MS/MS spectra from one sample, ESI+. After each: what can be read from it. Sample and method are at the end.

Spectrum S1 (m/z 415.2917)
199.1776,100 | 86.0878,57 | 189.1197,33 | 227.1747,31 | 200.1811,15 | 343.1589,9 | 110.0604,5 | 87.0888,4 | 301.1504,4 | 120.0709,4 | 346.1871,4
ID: Ion formula C20H39N4O5+; adduct and structure open. A better scan would help confirm this. Much of the strong signal is not assigned to this ion. It comes off at 245 s.

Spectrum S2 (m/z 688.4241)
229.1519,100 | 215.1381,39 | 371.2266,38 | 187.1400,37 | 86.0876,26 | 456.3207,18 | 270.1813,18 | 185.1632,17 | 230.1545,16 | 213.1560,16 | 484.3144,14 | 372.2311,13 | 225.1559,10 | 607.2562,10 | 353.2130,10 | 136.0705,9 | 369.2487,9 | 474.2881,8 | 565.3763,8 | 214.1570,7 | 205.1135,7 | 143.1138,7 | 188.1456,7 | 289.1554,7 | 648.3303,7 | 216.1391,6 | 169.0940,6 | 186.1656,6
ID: C31H58N7O10+; most likely C31H57N7O10 as [M+H]+. No structure assigned. It comes off at 245 s.

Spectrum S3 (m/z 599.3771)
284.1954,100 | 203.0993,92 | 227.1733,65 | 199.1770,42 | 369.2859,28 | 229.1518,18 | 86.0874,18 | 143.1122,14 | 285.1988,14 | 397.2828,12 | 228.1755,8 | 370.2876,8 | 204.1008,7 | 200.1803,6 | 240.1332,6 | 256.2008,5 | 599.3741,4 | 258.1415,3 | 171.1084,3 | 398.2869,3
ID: C28H51N6O8+; most likely C28H50N6O8 as [M+H]+. No structure assigned. Class: Polypeptides. It comes off at 251 s.
Annotated peaks: 284.1954 = C12H24N6O2+•; 369.2859 = C19H37N4O3+; 599.3741 = precursor

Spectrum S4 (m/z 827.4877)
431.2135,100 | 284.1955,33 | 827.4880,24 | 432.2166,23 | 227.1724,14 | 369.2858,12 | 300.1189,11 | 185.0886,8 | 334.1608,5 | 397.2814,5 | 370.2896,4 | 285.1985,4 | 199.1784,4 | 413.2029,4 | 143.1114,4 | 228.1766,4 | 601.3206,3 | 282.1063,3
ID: Tentative composition C38H67N8O12+. It comes off at 266 s.
Annotated peaks: 227.1724 = C8H19N8+; 284.1955 = C12H24N6O2+•; 300.1189 = C12H18N3O6+; 369.2858 = C19H37N4O3+; 827.4880 = precursor

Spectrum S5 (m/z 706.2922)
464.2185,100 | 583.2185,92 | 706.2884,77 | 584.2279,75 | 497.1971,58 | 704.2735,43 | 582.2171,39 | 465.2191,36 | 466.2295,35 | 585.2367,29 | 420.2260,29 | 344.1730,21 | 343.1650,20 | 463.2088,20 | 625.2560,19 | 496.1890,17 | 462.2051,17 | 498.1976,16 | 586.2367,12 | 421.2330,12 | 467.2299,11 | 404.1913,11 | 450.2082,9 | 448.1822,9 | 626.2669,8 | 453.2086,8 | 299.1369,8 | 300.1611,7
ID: Tentative composition C36H44N5O8S+. It comes off at 271 s.
Annotated peaks: 421.2330 = C22H33N2O6+; 453.2086 = C27H33O4S+; 582.2171 = C31H36NO8S+; 583.2185 = C32H31N4O7+; 586.2367 = C33H36N3O5S+; 706.2884 = precursor
Structure candidates for C36H43N5O8S [M+H]+, most likely first: C=CC1=C(C)C(Cc2[nH]c(C=c3[nH]c(=CC4=NC(=O)C(C)=C4C(C)SCC(N)C(=O)O)c(C)c3CCC(=O)O)c(CCC(=O)O)c2C)NC1=O 12%; C=CC1=C(C)C(CC2=NC(=Cc3[nH]c(CC4NC(=O)C(C)=C4C=CSCC(N)C(=O)O)c(C)c3CCC(=O)O)C(CCC(=O)O)=C2C)NC1=O (in silico) 3%; something else 85%

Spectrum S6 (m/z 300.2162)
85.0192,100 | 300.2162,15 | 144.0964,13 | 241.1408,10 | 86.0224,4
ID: Tentative composition C16H30NO4+. A better scan would help confirm this. Much of the strong signal is not assigned to this ion. It comes off at 277 s.

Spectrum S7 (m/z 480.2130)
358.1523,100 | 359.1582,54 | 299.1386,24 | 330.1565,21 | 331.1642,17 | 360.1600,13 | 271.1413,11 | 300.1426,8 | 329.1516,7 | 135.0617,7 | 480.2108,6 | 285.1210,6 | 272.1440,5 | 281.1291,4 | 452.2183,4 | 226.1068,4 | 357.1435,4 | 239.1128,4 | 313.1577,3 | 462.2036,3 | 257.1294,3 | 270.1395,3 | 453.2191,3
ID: C26H30N3O6+; most likely C26H29N3O6 as [M+H]+. No structure assigned. Class: Tetrapyrroles and derivatives. It comes off at 280 s.
Annotated peaks: 271.1413 = C13H21NO5+•; 281.1291 = C17H17N2O2+; 299.1386 = C17H19N2O3+; 330.1565 = C18H22N2O4+•; 331.1642 = C18H23N2O4+; 358.1523 = C19H22N2O5+•; 480.2108 = precursor

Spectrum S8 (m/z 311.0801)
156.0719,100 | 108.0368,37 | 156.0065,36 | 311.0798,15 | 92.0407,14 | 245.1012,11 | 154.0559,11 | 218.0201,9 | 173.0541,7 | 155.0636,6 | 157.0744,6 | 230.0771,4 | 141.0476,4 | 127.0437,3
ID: Likely Sulfadimethoxine, COc1cc(NS(=O)(=O)c2ccc(N)cc2)nc(OC)n1 or a close isomer (C12H14N4O4S, [M+H]+). It comes off at 284 s.
Annotated peaks: 154.0559 = C7H10N2S+•; 155.0636 = C7H11N2S+; 311.0798 = precursor
Structure candidates for C12H14N4O4S [M+H]+, most likely first: Sulfadimethoxine, COc1cc(NS(=O)(=O)c2ccc(N)cc2)nc(OC)n1 24%; Sulfadoxine, COc1ncnc(NS(=O)(=O)c2ccc(N)cc2)c1OC 11%; sulphamoprine, COc1cc(OC)nc(NS(=O)(=O)c2ccc(N)cc2)n1 3%; something else 62%

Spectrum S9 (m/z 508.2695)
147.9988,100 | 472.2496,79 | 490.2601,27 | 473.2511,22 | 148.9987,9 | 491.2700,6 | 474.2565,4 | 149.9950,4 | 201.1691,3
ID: Likely CC(CC(=O)NCCS(=O)(=O)O)C1CCC2C3C(O)CC4CC(O)CCC4(C)C3CCC12C or a close isomer (C25H43NO6S, [M+Na]+). Class: Steroids and steroid derivatives. This ion alone may not settle the call. It comes off at 299 s.
Annotated peaks: 490.2601 = C25H41NNaO5S+ (loss of H2O)

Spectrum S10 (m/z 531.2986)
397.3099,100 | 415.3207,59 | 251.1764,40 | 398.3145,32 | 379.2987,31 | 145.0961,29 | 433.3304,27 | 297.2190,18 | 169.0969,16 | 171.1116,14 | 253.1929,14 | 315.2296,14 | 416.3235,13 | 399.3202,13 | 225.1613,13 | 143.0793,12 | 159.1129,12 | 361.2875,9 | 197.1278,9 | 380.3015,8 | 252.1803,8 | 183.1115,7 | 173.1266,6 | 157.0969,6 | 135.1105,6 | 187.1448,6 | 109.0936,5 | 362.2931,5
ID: Tentative composition C27H47O8S+. A better scan would help confirm this. Much of the strong signal is not assigned to this ion. It comes off at 311 s.

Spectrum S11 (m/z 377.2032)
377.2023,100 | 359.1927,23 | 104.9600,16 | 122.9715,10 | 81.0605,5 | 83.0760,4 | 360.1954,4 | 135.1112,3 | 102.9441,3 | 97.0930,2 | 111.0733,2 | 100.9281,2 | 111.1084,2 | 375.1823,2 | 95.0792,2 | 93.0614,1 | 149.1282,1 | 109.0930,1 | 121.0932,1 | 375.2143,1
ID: Mass differences fit H2O to 359.1927. Small ions: 149.1282 C6H17N2O2+. No confident formula. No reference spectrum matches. It comes off at 322 s.

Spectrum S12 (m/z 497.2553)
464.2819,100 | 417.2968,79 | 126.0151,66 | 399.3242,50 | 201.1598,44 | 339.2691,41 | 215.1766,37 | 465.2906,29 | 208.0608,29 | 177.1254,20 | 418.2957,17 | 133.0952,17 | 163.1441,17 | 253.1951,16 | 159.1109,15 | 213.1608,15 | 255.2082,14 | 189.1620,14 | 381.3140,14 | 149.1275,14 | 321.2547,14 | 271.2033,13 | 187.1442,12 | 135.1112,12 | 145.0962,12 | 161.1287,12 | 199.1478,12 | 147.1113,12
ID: Tentative composition C24H42NaO7S+. A better scan would help confirm this. It comes off at 324 s.

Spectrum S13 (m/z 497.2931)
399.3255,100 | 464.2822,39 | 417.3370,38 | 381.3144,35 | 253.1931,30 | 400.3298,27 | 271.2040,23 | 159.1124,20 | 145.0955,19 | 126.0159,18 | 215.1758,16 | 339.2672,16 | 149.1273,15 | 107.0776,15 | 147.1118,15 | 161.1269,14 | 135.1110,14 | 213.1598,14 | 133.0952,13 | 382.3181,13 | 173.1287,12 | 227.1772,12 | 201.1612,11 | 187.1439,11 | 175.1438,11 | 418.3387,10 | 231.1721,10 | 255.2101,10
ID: Ion formula C27H45O6S+; adduct and structure open. A better scan would help confirm this. Much of the strong signal is not assigned to this ion. It comes off at 326 s.

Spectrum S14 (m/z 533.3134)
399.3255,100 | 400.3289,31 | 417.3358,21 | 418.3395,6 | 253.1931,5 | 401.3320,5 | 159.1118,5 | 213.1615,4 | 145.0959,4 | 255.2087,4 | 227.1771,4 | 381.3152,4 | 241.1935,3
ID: Tentative composition C27H49O8S+. The call may need more than this one scan. It comes off at 327 s.

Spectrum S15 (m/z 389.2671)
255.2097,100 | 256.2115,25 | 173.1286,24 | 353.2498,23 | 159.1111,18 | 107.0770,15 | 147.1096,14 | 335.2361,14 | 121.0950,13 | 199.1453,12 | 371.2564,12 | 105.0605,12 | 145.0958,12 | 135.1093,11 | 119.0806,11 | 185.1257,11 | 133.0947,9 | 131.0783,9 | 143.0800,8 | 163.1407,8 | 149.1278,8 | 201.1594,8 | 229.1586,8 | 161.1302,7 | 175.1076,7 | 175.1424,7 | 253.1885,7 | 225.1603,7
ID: Tentative composition C24H37O4+. Much of the strong signal is not assigned to this ion. It comes off at 340 s.

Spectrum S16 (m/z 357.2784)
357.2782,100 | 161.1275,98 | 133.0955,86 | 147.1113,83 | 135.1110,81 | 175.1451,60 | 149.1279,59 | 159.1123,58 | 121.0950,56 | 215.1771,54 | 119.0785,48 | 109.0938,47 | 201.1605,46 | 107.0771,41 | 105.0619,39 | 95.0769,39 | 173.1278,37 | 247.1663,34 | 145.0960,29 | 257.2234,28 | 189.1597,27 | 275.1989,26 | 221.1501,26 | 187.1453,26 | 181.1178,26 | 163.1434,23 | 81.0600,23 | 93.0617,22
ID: Ion formula C24H37O2+; adduct and structure open. Much of the strong signal is not assigned to this ion. It comes off at 341 s.

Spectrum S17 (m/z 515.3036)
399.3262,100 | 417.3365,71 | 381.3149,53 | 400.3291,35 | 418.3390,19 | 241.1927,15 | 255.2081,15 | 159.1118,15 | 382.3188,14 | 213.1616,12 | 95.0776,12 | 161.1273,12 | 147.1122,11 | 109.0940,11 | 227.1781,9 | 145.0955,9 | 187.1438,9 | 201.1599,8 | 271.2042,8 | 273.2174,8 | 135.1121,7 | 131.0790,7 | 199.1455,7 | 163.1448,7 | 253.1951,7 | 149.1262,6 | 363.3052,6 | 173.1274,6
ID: Ion formula C27H47O7S+; adduct and structure open. A better scan would help confirm this. It comes off at 343 s.

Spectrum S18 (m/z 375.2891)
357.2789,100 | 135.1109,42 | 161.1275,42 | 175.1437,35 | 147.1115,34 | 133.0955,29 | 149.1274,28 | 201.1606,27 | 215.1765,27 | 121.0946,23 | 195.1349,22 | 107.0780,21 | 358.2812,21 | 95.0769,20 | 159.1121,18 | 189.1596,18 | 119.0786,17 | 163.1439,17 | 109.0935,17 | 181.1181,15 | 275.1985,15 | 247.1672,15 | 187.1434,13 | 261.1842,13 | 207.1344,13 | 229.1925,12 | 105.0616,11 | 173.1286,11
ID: C24H39O3+; most likely C24H38O3 as [M+H]+. No structure assigned. Much of the strong signal is not assigned to this ion. It comes off at 344 s.

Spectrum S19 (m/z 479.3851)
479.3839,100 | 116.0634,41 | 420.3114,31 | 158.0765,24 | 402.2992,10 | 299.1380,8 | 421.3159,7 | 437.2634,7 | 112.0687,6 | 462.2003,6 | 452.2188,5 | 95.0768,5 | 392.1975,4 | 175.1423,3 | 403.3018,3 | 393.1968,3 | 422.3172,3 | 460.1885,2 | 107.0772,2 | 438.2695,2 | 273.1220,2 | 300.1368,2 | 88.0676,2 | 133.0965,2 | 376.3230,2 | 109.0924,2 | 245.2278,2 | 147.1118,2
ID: Tentative composition C28H51N2O4+. A better scan would help confirm this. It comes off at 346 s.

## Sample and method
Source: Kyphosus vaigiensis
Instrument: maXis
Preparation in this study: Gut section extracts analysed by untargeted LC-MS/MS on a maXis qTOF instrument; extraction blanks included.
Material: gut (foregut or midgut)
Setting: farmed
Treatment: Gracilaria diet
Title: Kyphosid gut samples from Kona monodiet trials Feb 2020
